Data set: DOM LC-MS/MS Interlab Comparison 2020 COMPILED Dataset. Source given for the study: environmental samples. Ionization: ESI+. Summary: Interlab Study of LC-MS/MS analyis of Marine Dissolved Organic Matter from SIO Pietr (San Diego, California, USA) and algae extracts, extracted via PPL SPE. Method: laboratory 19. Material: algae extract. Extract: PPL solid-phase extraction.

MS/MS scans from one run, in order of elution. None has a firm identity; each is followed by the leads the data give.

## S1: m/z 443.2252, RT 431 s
strong (>30%): 123.0416 [C5H8NaO2+] 137.0572 [C6H10NaO2+] 181.0835 [C8H14NaO3+] 197.0784 [C8H14NaO4+] 202.0777 237.1097 [C11H18NaO4+] 443.2247 [C20H36NaO9+ precursor]
medium (5-30%): 97.0648 [C6H9O+] 99.0441 [C5H7O2+] 101.0596 [C5H9O2+] 109.0648 [C7H9O+] 111.0804 [C7H11O+] 113.0597 [C6H9O2+] 121.1010 123.0804 165.0521 [C7H10NaO3+] 177.0887 [C9H14NaO2+] 179.0679 [C8H12NaO3+] 179.1043 [C9H16NaO2+] 183.0628 [C7H12NaO4+] 193.0835 [C9H14NaO3+] 195.0992 [C9H16NaO3+] 203.0809 209.0785 [C9H14NaO4+] 211.0941 [C9H16NaO4+] 221.1149 [C11H18NaO3+] 223.0940 [C10H16NaO4+] 235.1306 [C12H20NaO3+] 251.1254 [C12H20NaO4+] 255.1202 [C11H20NaO5+] 271.1153 [C11H20NaO6+] 283.1149 [C12H20NaO6+] 295.1516 [C14H24NaO5+] 311.1467 [C14H24NaO6+] 369.1884 [C17H30NaO7+] 381.1888 [C18H30NaO7+]
Result: C20H36NaO9+; most likely C20H36O9 as [M+Na]+. No structure assigned. Estimated probability 0.73.

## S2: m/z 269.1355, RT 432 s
strong (>30%): 269.1359 [C12H22NaO5+ precursor]
medium (5-30%): 69.0699 [C5H9+] 81.0699 [C6H9+] 83.0855 [C6H11+] 93.0698 [C7H9+] 95.0855 [C7H11+] 97.0647 [C6H9O+] 107.0854 [C8H11+] 109.0647 [C7H9O+] 109.1011 [C8H13+] 111.0440 [C6H7O2+] 111.0804 [C7H11O+] 113.0596 [C6H9O2+] 115.0753 [C6H11O2+] 121.1011 123.0416 [C5H8NaO2+] 123.0804 123.1168 125.0960 135.1167 [C10H15+] 137.0960 139.0754 [C8H11O2+] 149.0961 [C10H13O+] 163.1116 [C11H15O+] 165.0910 [C10H13O2+] 181.0833 [C8H14NaO3+] 191.1066 [C12H15O2+] 193.1222 [C12H17O2+] 202.0777 233.1534 251.1640
weak (<5%): 99.0804 [C6H11O+] 147.1169 [C11H15+] 167.1066 [C10H15O2+] 211.1328 [C12H19O3+] 223.1690
Result: Best ion formula, uncertain: C12H22NaO5+. Another ion of the same compound would help confirm this. Estimated probability 0.86.

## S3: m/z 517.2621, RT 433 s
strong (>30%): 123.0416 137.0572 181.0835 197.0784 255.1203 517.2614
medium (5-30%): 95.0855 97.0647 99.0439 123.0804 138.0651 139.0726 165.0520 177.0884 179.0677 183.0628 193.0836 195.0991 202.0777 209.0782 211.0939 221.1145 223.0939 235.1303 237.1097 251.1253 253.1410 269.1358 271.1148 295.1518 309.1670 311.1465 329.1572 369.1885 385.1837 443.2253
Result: By mass alone: 99.0439 C5H7O2+, 97.0647 C6H9O+, 95.0855 C7H11+. Candidate ion formulas, none certain: C23H42NaO11+ 0.34.

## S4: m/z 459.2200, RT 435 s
strong (>30%): 123.0416 [C5H8NaO2+] 137.0573 [C6H10NaO2+] 181.0834 [C8H14NaO3+] 197.0784 [C8H14NaO4+] 202.0777 459.2202 [C20H36NaO10+ precursor]
medium (5-30%): 95.0855 [C7H11+] 97.0648 [C6H9O+] 99.0440 [C5H7O2+] 111.0804 [C7H11O+] 113.0597 [C6H9O2+] 121.0624 [C6H10NaO+] 123.0804 125.0209 [C4H6NaO3+] 138.0650 165.0522 [C7H10NaO3+] 177.0886 [C9H14NaO2+] 179.0679 [C8H12NaO3+] 183.0628 [C7H12NaO4+] 193.0835 [C9H14NaO3+] 195.0991 [C9H16NaO3+] 211.0941 [C9H16NaO4+] 235.1306 [C12H20NaO3+] 237.1096 [C11H18NaO4+] 239.0888 [C10H16NaO5+] 239.1254 [C11H20NaO4+] 251.1255 [C12H20NaO4+] 253.1045 [C11H18NaO5+] 253.1413 [C12H22NaO4+] 255.1203 [C11H20NaO5+] 269.1359 [C12H22NaO5+] 271.1152 [C11H20NaO6+] 311.1466 [C14H24NaO6+] 329.1568 [C14H26NaO7+] 385.1836 [C17H30NaO8+]
weak (<5%): 151.0730 [C7H12NaO2+]
Result: C20H36NaO10+; most likely C20H36O10 as [M+Na]+. No structure assigned. Estimated probability 0.75.

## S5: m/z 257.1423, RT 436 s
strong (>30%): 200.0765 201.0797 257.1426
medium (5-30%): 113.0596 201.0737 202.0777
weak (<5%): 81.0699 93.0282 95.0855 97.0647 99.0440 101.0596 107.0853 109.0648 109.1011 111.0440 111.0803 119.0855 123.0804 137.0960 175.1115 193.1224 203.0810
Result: Neutral losses: C4H8 to 201.0797.

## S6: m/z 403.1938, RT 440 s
strong (>30%): 123.0416 [C5H8NaO2+] 137.0573 [C6H10NaO2+] 183.0628 [C7H12NaO4+] 197.0784 [C8H14NaO4+] 255.1203 [C11H20NaO5+] 329.1572 [C14H26NaO7+] 403.1938 [C17H32NaO9+ precursor]
medium (5-30%): 80.0233 95.0468 [C4H8NaO+] 95.0855 [C7H11+] 97.0648 [C6H9O+] 99.0440 [C5H7O2+] 109.0648 [C7H9O+] 109.1012 [C8H13+] 113.0596 [C6H9O2+] 115.0754 [C6H11O2+] 121.1012 123.0804 125.0209 [C4H6NaO3+] 137.0961 138.0650 165.0522 [C7H10NaO3+] 179.0677 [C8H12NaO3+] 181.0833 [C8H14NaO3+] 195.0990 [C9H16NaO3+] 202.0777 211.0941 [C9H16NaO4+] 269.1360 [C12H22NaO5+] 271.1152 [C11H20NaO6+]
weak (<5%): 95.0491 [C6H7O+] 101.0597 [C5H9O2+] 107.0855 [C8H11+] 125.0960 135.0805 [C9H11O+] 151.0730 [C7H12NaO2+] 179.1044 [C9H16NaO2+]
Result: Best ion formula, uncertain: C17H32NaO9+. Estimated probability 0.64.

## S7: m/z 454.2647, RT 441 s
strong (>30%): 95.0855 [C7H11+] 97.0648 [C6H9O+] 99.0441 [C5H7O2+] 101.0597 [C5H9O2+] 113.0597 [C6H9O2+] 123.0805 202.0777
medium (5-30%): 55.0543 [C4H7+] 57.0335 [C3H5O+] 59.0492 [C3H7O+] 67.0543 [C5H7+] 69.0699 [C5H9+] 71.0492 [C4H7O+] 73.0648 [C4H9O+] 79.0543 [C6H7+] 81.0699 [C6H9+] 83.0492 [C5H7O+] 85.0285 [C4H5O2+] 85.0648 [C5H9O+] 93.0699 [C7H9+] 95.0492 [C6H7O+] 99.0804 [C6H11O+] 107.0855 [C8H11+] 109.0648 [C7H9O+] 109.1010 [C8H13+] 111.0441 [C6H7O2+] 111.0805 [C7H11O+] 115.0753 [C6H11O2+] 121.1012 123.0416 125.0596 [C7H9O2+] 127.0753 [C7H11O2+] 131.0703 [C6H11O3+] 137.0962 157.0859 [C8H13O3+] 209.0784
Result: C20H40NO10+; most likely C20H36O10 as [M+NH4]+. No structure assigned. Estimated probability 0.85.

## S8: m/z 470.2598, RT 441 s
strong (>30%): 59.0492 [C3H7O+] 71.0491 [C4H7O+] 95.0855 [C7H11+] 97.0648 [C6H9O+] 99.0440 [C5H7O2+] 113.0597 [C6H9O2+] 123.0804 202.0777
medium (5-30%): 55.0542 [C4H7+] 57.0335 [C3H5O+] 67.0543 [C5H7+] 69.0336 [C4H5O+] 69.0699 [C5H9+] 73.0648 [C4H9O+] 81.0700 [C6H9+] 83.0492 [C5H7O+] 85.0285 [C4H5O2+] 85.0648 [C5H9O+] 87.0440 [C4H7O2+] 93.0699 [C7H9+] 95.0492 [C6H7O+] 99.0805 [C6H11O+] 101.0597 [C5H9O2+] 109.0648 [C7H9O+] 109.1012 [C8H13+] 111.0804 [C7H11O+] 115.0754 [C6H11O2+] 123.0416 125.0598 [C7H9O2+] 125.0961 131.0703 [C6H11O3+] 137.0960 193.0836 209.0783 231.1130 420.1548
Result: C20H40NO11+; most likely C20H36O11 as [M+NH4]+. No structure assigned. Estimated probability 0.87.

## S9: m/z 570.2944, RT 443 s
strong (>30%): 81.0699 [C6H9+] 95.0855 [C7H11+] 217.1951 [C16H25+] 235.2056 [C16H27O+]
medium (5-30%): 67.0543 [C5H7+] 69.0699 [C5H9+] 83.0856 [C6H11+] 93.0698 [C7H9+] 97.0648 [C6H9O+] 97.1012 [C7H13+] 99.0440 [C5H7O2+] 99.0804 [C6H11O+] 101.0597 [C5H9O2+] 107.0855 [C8H11+] 109.1011 [C8H13+] 111.0803 [C7H11O+] 113.0596 [C6H9O2+] 113.0961 [C7H13O+] 119.0855 [C9H11+] 121.1011 123.0804 123.1168 127.1117 [C8H15O+] 133.1011 [C10H13+] 135.1168 [C10H15+] 137.1324 [C10H17+] 147.1167 [C11H15+] 149.1325 [C11H17+] 151.1481 [C11H19+] 161.1325 [C12H17+] 175.1481 [C13H19+] 202.0777 309.2425 [C19H33O3+] 327.2527 [C19H35O4+] 535.2576 [C25H43O10S+] 570.2966 [C25H48NO11S+ precursor]
Result: C25H48NO11S+; most likely C25H44O11S as [M+NH4]+. No structure assigned. Estimated probability 0.86.

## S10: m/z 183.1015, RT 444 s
strong (>30%): 95.0855 [C7H11+] 113.9636 123.0804
medium (5-30%): 43.0178 [C2H3O+] 81.0699 [C6H9+] 97.0648 [C6H9O+] 97.9687 107.0854 [C8H11+] 109.0647 [C7H9O+] 109.1011 [C8H13+] 113.0596 [C6H9O2+] 119.0855 [C9H11+] 121.1011 123.1168 125.0597 [C7H9O2+] 125.0960 131.9742 137.0961 141.9586 154.9902 159.9691 165.0910 [C10H13O2+] 183.1015 [C10H15O3+ precursor]
weak (<5%): 57.0335 [C3H5O+] 67.0542 71.0491 [C4H7O+] 85.0284 85.0648 93.0698 95.0491 99.0441 105.0699 138.9953 147.0804 [C10H11O+] 155.1067 165.1275
Result: C10H15O3+; most likely C10H14O3 as [M+H]+. No structure assigned. Estimated probability 0.85.

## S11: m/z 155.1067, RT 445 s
strong (>30%): 95.0855 [C7H11+] 109.1012 [C8H13+] 113.9636 131.9742 137.0961
medium (5-30%): 43.0179 [C2H3O+] 67.0542 [C5H7+] 72.9371 81.0699 [C6H9+] 85.0648 [C5H9O+] 90.9477 95.0491 [C6H7O+] 97.0648 [C6H9O+] 99.0440 [C5H7O2+] 109.0648 [C7H9O+] 111.0804 [C7H11O+] 113.0597 [C6H9O2+] 113.0961 [C7H13O+] 123.0804 137.0597 155.1067 [C9H15O2+ precursor]
weak (<5%): 55.0543 57.0335 [C3H5O+] 69.0699 71.0491 85.0284 93.0699 [C7H9+] 99.0804 107.0854 108.9582 119.0855 127.0753 [C7H11O2+] 127.1118 127.9794 145.9900
Result: C9H15O2+; most likely C9H14O2 as [M+H]+. No structure assigned. Estimated probability 0.83.
Ranked candidates for C9H14O2 [M+H]+: 4-Oxo-2-nonenal, CCCCCC(=O)C=CC=O 10%; 5-pentyl-3H-furan-2-one, CCCCCC1=CCC(=O)O1 10%; 2-propan-2-ylcyclohexane-1,4-dione, CC(C)C1CC(=O)CCC1=O 3%; something else 77%

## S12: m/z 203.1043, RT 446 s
strong (>30%): 203.1043 [C11H16NaO2+ precursor]
medium (5-30%): 119.0855 [C9H11+] 157.1012 161.0960 [C11H13O+] 175.1118 185.1324
weak (<5%): 59.0492 [C3H7O+] 64.9967 71.0491 [C4H7O+] 79.0542 [C6H7+] 81.0699 [C6H9+] 91.0542 [C7H7+] 92.9915 93.0698 [C7H9+] 95.0491 [C6H7O+] 95.0855 [C7H11+] 97.0648 [C6H9O+] 105.0698 [C8H9+] 107.0854 [C8H11+] 109.0647 [C7H9O+] 109.1010 [C8H13+] 125.0960 131.0854 [C10H11+] 133.1011 [C10H13+] 142.0777 143.0853 [C11H11+] 145.1012 [C11H13+] 147.0804 [C10H11O+] 147.1167 159.1168 161.0540 161.1324 170.1088 175.0753 185.0907 185.0960
Result: The ion is C11H16NaO2+. Another ion of the same compound would help confirm this. Estimated probability 0.98.

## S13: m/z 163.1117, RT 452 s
strong (>30%): 107.0855 [C8H11+] 139.9822 163.1118 [C11H15O+ precursor]
medium (5-30%): 45.0335 [C2H5O+] 79.0542 [C6H7+] 93.0699 [C7H9+] 105.0335 [C7H5O+] 105.0698 [C8H9+] 116.9661 117.0699 [C9H9+] 121.0648 [C8H9O+] 121.1012 135.0804 [C9H11O+] 135.1168 [C10H15+] 145.1012 [C11H13+] 156.9975
weak (<5%): 42.0338 43.0178 [C2H3O+] 55.0178 55.0543 57.0335 [C3H5O+] 57.0699 69.0335 [C4H5O+] 69.0699 [C5H9+] 80.9450 81.0699 [C6H9+] 83.0855 89.0597 91.0542 [C7H7+] 95.0855 107.0491 119.0855 [C9H11+] 130.0777 140.9821 145.0648 148.0883
Result: Best ion formula, uncertain: C11H15O+. Estimated probability 0.84.

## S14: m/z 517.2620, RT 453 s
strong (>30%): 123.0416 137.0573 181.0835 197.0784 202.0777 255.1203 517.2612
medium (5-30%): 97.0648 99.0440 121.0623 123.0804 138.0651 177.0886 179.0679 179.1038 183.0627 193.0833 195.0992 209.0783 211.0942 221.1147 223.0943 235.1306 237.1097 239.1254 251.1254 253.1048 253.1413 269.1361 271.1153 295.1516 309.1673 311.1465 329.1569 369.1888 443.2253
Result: By mass alone: 99.0440 C5H7O2+, 97.0648 C6H9O+. Candidate ion formulas, none certain: C23H42NaO11+ 0.33.

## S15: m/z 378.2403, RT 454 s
strong (>30%): 178.0993
medium (5-30%): 97.0647 [C6H9O+] 99.0440 [C5H7O2+] 202.0777 232.1098 [C10H19NO3P+] 264.1361 [C11H23NO4P+] 378.2406 [C18H37NO5P+ precursor]
weak (<5%): 69.0699 81.0699 93.0698 95.0855 99.0804 100.1120 101.0596 107.0855 109.0648 111.0804 113.0597 [C6H9O2+] 115.0752 123.0804 125.0961 142.1227 179.1068 196.1332 228.1594
Result: Tentatively the lipid SPBP 18:2;O2 (C18H36NO5P, [M+H]+). This spectrum alone may not be enough to confirm it. Estimated probability 0.55.

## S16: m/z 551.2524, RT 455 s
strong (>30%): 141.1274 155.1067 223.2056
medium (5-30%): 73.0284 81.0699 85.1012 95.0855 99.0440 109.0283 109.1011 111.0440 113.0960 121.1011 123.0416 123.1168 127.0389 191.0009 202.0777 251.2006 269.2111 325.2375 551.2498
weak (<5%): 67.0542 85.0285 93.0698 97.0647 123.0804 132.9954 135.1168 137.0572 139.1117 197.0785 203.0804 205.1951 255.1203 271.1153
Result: By mass alone: 155.1067 C9H15O2+, 141.1274 C9H17O+, 127.0389 C6H7O3+, 113.0960 C7H13O+, 111.0440 C6H7O2+, 109.1011 C8H13+, 109.0283 C6H5O2+, 99.0440 C5H7O2+, 95.0855 C7H11+, 85.1012 C6H13+, 81.0699 C6H9+, 73.0284 C3H5O2+. Candidate ion formulas, none certain: C25H43O11S+ 0.11.
